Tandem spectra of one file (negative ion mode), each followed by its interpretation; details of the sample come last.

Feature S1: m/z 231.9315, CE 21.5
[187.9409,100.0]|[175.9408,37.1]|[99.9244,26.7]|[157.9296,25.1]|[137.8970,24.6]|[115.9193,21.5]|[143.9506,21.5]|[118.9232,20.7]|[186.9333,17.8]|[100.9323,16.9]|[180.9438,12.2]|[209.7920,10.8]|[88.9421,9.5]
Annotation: Likely inorganic or metal-containing ion. Observed at 3.9 min.

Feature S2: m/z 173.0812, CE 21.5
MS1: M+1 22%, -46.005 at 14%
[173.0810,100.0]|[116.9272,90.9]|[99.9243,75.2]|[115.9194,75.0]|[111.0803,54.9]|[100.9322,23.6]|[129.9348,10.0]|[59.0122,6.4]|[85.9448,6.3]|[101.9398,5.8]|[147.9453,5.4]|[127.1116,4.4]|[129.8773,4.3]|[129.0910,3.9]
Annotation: Likely inorganic or metal-containing ion. Observed at 3.9 min.

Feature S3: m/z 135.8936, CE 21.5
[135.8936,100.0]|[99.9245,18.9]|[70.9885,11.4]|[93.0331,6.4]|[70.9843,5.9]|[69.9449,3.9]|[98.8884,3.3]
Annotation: Likely inorganic or metal-containing ion. A better scan would help confirm this. Observed at 3.9 min.

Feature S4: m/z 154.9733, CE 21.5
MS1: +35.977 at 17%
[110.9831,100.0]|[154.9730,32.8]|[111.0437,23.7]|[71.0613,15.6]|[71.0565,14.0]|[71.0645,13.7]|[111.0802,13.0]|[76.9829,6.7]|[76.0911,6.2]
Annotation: Likely inorganic or metal-containing ion. Observed at 3.9 min.

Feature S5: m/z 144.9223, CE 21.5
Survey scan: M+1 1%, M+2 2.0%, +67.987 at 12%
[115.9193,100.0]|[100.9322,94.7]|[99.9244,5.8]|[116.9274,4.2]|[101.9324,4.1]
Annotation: Likely inorganic or metal-containing ion. Observed at 3.9 min.

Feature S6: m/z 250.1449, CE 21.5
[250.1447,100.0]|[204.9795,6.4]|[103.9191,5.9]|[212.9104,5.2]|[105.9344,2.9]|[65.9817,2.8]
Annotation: Likely inorganic or metal-containing ion. A better scan would help confirm this. Observed at 3.9 min.

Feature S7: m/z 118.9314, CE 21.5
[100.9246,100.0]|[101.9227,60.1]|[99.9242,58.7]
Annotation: Likely inorganic or metal-containing ion. The spectrum may be mixed. Observed at 3.9 min.

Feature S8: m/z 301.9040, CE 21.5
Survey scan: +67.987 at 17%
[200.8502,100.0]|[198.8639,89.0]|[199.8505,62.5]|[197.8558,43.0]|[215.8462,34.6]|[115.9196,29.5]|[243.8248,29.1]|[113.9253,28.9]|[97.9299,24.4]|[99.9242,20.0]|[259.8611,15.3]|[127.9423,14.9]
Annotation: Likely inorganic or metal-containing ion. Observed at 3.9 min.

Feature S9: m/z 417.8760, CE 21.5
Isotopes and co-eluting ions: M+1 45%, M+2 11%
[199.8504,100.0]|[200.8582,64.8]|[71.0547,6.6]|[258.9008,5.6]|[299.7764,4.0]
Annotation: Likely inorganic or metal-containing ion. Observed at 3.9 min.

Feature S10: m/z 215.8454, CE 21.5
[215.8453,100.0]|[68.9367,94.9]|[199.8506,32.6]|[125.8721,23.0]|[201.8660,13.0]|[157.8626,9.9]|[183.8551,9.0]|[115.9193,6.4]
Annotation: Likely inorganic or metal-containing ion. Observed at 3.9 min.

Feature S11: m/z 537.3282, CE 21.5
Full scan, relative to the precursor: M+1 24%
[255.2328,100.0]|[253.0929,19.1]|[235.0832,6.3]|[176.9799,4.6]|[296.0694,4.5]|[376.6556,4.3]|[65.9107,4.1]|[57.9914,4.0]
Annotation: Ion formula probably C26H49O11-. Observed at 3.9 min.
Annotated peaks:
- m/z 235.0832 C9H15O7-
- m/z 253.0929 C9H17O8-
- m/z 255.2328 C16H31O2-

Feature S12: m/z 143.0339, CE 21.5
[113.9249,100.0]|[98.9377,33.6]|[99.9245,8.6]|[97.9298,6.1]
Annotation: Likely inorganic or metal-containing ion. The spectrum may be mixed. Observed at 3.9 min.

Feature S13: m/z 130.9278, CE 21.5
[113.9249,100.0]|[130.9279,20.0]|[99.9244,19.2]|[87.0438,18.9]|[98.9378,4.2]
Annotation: Likely inorganic or metal-containing ion. Observed at 3.9 min.

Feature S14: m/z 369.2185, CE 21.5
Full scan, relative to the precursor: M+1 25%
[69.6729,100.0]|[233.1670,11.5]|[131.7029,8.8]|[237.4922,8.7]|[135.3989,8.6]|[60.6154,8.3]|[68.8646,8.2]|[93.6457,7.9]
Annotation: Ion formula probably C22H29N2O3-. A better scan would help confirm this. Much of the strong signal is not assigned to this ion. Observed at 3.9 min.

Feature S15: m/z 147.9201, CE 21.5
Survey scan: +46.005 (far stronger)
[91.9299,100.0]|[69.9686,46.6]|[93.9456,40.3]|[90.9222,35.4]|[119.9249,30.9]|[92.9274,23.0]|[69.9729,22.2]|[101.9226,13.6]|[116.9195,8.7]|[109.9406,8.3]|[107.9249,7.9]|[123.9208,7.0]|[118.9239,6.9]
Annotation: Likely inorganic or metal-containing ion. Observed at 3.9 min.

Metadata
Source: Solanum lycopersicum
MS platform: Thermo Q Exactive Plus Orbitrap
Strain: Moneymaker
Method: C30 reversed phase, negative mode
Treatment: control (no waterlogging)
Material: roots
Extract: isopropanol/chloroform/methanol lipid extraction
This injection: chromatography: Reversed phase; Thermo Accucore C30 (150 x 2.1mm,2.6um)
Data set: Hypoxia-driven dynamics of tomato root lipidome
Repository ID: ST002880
